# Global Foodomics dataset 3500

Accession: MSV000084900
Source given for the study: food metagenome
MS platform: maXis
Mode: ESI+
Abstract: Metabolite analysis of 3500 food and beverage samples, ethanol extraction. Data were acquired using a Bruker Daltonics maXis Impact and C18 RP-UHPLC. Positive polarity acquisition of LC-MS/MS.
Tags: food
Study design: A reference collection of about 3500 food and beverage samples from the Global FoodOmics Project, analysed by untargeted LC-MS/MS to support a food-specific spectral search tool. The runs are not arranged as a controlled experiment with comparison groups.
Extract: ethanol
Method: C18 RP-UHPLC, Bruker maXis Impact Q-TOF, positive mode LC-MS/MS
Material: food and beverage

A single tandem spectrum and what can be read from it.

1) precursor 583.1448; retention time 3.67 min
139.0387 -- 100, 257.0799 -- 35 (C15H13O4+), 434.1157 -- 33 (C28H18O5+•), 163.0381 -- 24 (C9H7O3+), 140.0419 -- 22, 314.0767 -- 18 (C17H14O6+•), 313.0719 -- 15, 153.0186 -- 14 (C7H5O4+)
398.0908 -- 14, 424.0735 -- 14, 380.0781 -- 12, 151.0408 -- 12, 123.0441 -- 11 (C7H7O2+), 416.1062 -- 10, 397.0981 -- 10, 229.0476 -- 10
415.0995 -- 10, 425.0863 -- 10 (C22H17O9+), 547.1231 -- 9 (C29H23O11+ loss of 2 H2O), 439.1011 -- 8 (C23H19O9+), 423.0738 -- 8, 368.0878 -- 8
-> Ion formula probably C29H27O13+. (p = 0.80)
